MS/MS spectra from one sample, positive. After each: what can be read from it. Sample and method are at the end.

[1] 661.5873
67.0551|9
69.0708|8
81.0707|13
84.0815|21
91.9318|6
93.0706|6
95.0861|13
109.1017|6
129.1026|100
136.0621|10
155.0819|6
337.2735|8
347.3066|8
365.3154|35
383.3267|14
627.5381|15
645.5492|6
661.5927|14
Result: Small ions: 109.1017 C8H13+, 95.0861 C7H11+, 93.0706 C7H9+, 84.0815 C5H10N+, 81.0707 C6H9+, 69.0708 C5H9+, 67.0551 C5H7+. Candidate ion formulas, none certain: C41H77N2O4+ (84% of fragment height). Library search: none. It comes off at 13.6 min.

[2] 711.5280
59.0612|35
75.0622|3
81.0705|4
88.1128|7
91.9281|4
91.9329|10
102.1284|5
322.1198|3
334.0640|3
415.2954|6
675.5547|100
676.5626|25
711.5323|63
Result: Neutral losses: HCl to 675.5547. Small ions: 88.1128 C5H14N+, 59.0612 C2H7N2+. Formula: undetermined. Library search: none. It comes off at 13.6 min.

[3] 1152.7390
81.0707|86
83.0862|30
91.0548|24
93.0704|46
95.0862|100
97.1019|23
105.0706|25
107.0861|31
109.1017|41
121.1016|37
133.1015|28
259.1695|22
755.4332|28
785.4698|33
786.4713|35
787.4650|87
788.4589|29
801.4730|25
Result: Small ions: 133.1015 C10H13+, 121.1016 C9H13+, 109.1017 C8H13+, 107.0861 C8H11+, 105.0706 C8H9+, 97.1019 C7H13+, 95.0862 C7H11+, 93.0704 C7H9+, 91.0548 C7H7+, 83.0862 C6H11+, 81.0707 C6H9+. Formula: undetermined. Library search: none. It comes off at 13.7 min.

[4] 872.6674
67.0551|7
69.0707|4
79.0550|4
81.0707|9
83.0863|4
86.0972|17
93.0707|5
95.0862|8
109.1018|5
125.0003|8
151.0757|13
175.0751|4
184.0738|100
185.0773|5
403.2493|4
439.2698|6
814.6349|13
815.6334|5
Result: Small ions: 95.0862 C7H11+, 86.0972 C5H12N+, 81.0707 C6H9+, 67.0551 C5H7+. Formula: undetermined. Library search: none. It comes off at 13.7 min.

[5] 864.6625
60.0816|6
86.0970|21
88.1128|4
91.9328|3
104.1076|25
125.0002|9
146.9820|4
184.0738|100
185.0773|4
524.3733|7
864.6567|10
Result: Small ions: 104.1076 C5H14NO+, 86.0970 C5H12N+, 60.0816 C3H10N+. Formula: undetermined. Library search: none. It comes off at 13.6 min.

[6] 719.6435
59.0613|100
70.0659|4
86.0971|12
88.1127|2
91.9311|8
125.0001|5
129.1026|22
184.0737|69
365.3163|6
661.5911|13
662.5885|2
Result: Small ions: 86.0971 C5H12N+, 59.0613 C2H7N2+. Formula: undetermined. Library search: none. It comes off at 13.7 min.

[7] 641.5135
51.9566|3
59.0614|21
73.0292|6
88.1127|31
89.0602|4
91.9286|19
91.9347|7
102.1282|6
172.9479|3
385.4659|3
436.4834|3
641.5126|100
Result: Ion formula C39H70NaO5+; adduct and structure open. This ion alone may not settle the call. It comes off at 13.7 min.

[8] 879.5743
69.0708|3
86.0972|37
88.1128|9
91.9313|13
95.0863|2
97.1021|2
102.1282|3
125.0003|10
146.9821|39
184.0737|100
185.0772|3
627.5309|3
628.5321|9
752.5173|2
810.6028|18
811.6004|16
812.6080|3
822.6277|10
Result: Small ions: 88.1128 C5H14N+, 86.0972 C5H12N+. Formula: undetermined. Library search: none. It comes off at 13.6 min.

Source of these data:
Source: Homo sapiens
Mass spectrometer: Q-Exactive
Preparation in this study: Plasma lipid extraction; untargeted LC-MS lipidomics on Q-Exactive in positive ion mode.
Material: plasma
Clinical group: normal control
Method: positive mode LC-MS, Q-Exactive
Data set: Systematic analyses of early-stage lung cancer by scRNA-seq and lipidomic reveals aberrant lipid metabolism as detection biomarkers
